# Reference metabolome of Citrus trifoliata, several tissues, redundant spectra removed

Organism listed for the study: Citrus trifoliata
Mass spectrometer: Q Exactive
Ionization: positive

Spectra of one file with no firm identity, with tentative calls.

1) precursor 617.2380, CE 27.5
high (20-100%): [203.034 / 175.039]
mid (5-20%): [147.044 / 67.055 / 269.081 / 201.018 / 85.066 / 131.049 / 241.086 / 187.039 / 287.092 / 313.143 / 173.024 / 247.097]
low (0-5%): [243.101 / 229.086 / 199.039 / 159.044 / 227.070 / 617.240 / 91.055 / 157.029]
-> Formula candidates: C35H37O10+, score 0.54. The first would be C35H36O10 as [M+H]+. If C35H37O10+: fragment formulas: 313.143 C19H21O4+, 287.092 C16H15O5+, 269.081 C16H13O4+, 247.097 C14H15O4+, 243.101 C15H15O3+, 241.086 C15H13O3+, 229.086 C14H13O3+, 203.034 C11H7O4+, 199.039 C12H7O3+, 187.039 C11H7O3+, 175.039 C10H7O3+, 159.044 C10H7O2+, 147.044 C9H7O2+, 131.049 C9H7O+, 85.066 C5H9O+, 67.055 C5H7+.

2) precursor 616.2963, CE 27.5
high (20-100%): [255.138 [C17H19O2+] / 273.148 [C17H21O3+] / 297.149 [C19H21O3+] / 581.259 [C29H41O12+] / 201.091 [C13H13O2+] / 315.159 [C19H23O4+] / 243.102 [C15H15O3+] / 477.213 / 459.202]
mid (5-20%): [495.223 [C25H35O10+] / 189.091 [C12H13O2+] / 213.091 [C14H13O2+] / 240.114 [C16H16O2+•] / 70.066 / 441.192 / 185.096 [C13H13O+] / 81.070 [C6H9+] / 227.106 [C15H15O2+] / 237.128 [C17H17O+] / 269.154 [C18H21O2+] / 69.034 [C4H5O+] / 171.080 [C12H11O+] / 55.019 [C3H3O+] / 95.086 [C7H11+] / 109.029 [C6H5O2+] / 231.102 [C14H15O3+]]
low (0-5%): [81.034 [C5H5O+] / 85.029 [C4H5O2+]]
-> C29H46NO13+; most likely C29H42O13 as [M+NH4]+. No structure assigned. Estimated probability 0.79.

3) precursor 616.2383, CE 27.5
high (20-100%): [124.040 [C6H6NO2+] / 268.082 [C12H14NO6+] / 175.039 [C10H7O3+] / 247.097 [C14H15O4+]]
mid (5-20%): [331.154 [C19H23O5+] / 229.086 [C14H13O3+] / 104.071 [C4H10NO2+] / 70.066 [C4H8N+] / 286.093 [C12H16NO7+] / 106.029 [C6H4NO+] / 187.039 [C11H7O3+] / 580.349 / 243.102 [C15H15O3+] / 313.144 [C19H21O4+] / 241.086 [C15H13O3+] / 67.055 [C5H7+] / 81.034 [C5H5O+] / 147.044 [C9H7O2+] / 87.045 [C4H7O2+] / 85.029 [C4H5O2+] / 351.086 / 91.055 [C7H7+] / 86.061 [C4H8NO+] / 69.034 [C4H5O+] / 81.070 [C6H9+] / 616.233 [C31H38NO12+ (precursor)] / 231.102 [C14H15O3+] / 189.055 [C11H9O3+]]
-> Best ion formula, uncertain: C31H38NO12+. Estimated probability 0.57.
